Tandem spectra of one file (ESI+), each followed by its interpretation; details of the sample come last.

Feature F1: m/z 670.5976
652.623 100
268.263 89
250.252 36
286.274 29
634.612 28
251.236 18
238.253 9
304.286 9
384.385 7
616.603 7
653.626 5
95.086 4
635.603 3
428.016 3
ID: Best ion formula, uncertain: C40H80NO6+. This ion alone may not settle the call. The spectrum may be mixed. Retention time: 17.8 min. Energy setting: 30.
Peaks: 286.274 C17H36NO2+; 268.263 C17H34NO+; 251.236 C17H31O+; 250.252 C17H32N+; 238.253 C16H32N+; 95.086 C7H11+

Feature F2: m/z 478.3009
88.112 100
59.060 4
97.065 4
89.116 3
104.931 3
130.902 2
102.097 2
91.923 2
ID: Fragments with one fitting formula: 88.112 C5H14N+. Candidate ion formulas, none certain: C23H44NO9+ (54% of fragment height). The spectrum may be mixed. Retention time: 17.8 min. Energy setting: 30.

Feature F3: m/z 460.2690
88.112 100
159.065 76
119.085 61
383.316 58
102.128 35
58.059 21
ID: Candidate ion formulas, none certain: C26H38NO6+ (59% of fragment height). If C26H38NO6+: main product ions: 159.065 C7H11O4+, 119.085 C9H11+, 102.128 C6H16N+, 88.112 C5H14N+. The spectrum may be mixed. Retention time: 17.8 min. Energy setting: 30.

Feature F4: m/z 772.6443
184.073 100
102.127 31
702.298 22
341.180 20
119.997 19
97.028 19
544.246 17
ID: Fragments with one fitting formula: 102.127 C6H16N+, 97.028 C5H5O2+. Retention time: 17.9 min. Energy setting: 30.

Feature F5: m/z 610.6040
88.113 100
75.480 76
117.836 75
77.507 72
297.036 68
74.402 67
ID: Best ion formula, uncertain: C39H78NO3+. The selected precursor is its M+2 isotope peak. The spectrum may be mixed. Retention time: 17.9 min. Energy setting: 30.

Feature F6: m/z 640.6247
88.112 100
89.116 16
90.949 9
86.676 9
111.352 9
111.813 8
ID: Best ion formula, uncertain: C40H82NO4+. This scan alone may not settle the call. Retention time: 17.9 min. Energy setting: 30.

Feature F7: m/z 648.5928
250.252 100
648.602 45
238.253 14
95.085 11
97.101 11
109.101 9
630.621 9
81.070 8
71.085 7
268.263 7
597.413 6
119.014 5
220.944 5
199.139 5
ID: Probably Cer 41:3;O3, C41H77NO4, as [M+H]+. Retention time: 17.9 min. Energy setting: 30.
Peaks: 268.263 C17H34NO+; 250.252 C17H32N+; 109.101 C8H13+; 97.101 C7H13+; 95.085 C7H11+; 81.070 C6H9+; 71.085 C5H11+

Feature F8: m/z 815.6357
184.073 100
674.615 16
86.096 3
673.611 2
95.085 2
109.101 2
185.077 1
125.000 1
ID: The ion is C46H89NO8P+. Class: Glycerophospholipids. The selected precursor is its M+1 isotope peak. The spectrum may be mixed. Retention time: 18.0 min. Energy setting: 30.

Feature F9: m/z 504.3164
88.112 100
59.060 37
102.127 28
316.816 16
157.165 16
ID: Fragments with one fitting formula: 102.127 C6H16N+, 88.112 C5H14N+, 59.060 C2H7N2+. Retention time: 18.0 min. Energy setting: 30.

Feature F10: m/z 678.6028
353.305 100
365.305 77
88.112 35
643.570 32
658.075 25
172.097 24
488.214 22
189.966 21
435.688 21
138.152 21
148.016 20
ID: Best ion formula, uncertain: C42H80NO5+. Retention time: 18.0 min. Energy setting: 30.

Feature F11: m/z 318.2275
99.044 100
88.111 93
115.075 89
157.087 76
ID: Best ion formula, uncertain: C16H32NO5+. This scan alone may not settle the call. The spectrum may be mixed. Retention time: 18.0 min. Energy setting: 30.
Peaks: 115.075 C6H11O2+; 99.044 C5H7O2+; 88.111 C5H14N+

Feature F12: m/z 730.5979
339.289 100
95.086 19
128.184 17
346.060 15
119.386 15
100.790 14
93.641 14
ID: Best ion formula, uncertain: C45H80NO6+. The spectrum may be mixed. Retention time: 18.0 min. Energy setting: 30.
Peaks: 339.289 C21H39O3+; 95.086 C7H11+

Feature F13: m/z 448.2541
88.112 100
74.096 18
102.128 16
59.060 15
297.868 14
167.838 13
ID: Fragments with one fitting formula: 102.128 C6H16N+, 88.112 C5H14N+, 74.096 C4H12N+, 59.060 C2H7N2+. The spectrum may be mixed. Retention time: 18.0 min. Energy setting: 30.

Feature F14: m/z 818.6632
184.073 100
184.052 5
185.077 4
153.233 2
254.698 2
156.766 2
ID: Probably PC 38:0, C46H92NO8P, as [M+H]+. Retention time: 18.1 min. Energy setting: 30.
Peaks: 184.073 C5H15NO4P+

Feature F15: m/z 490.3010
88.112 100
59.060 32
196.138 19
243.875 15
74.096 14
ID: Fragments with one fitting formula: 88.112 C5H14N+, 74.096 C4H12N+, 59.060 C2H7N2+. The spectrum may be mixed. Retention time: 18.1 min. Energy setting: 30.

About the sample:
Sample origin: Caenorhabditis elegans
Mass spectrometer: Thermo Orbitrap ID-X Tribrid
Time: day 1 adult
Medium: NGM plates with OP50, 51 mM NaCl
Method: positive mode lipidomics, C18
Genotype: wild type
Material: whole worms (day 1 adults)
Run details: sample source: C.Elegans tissue
Dataset: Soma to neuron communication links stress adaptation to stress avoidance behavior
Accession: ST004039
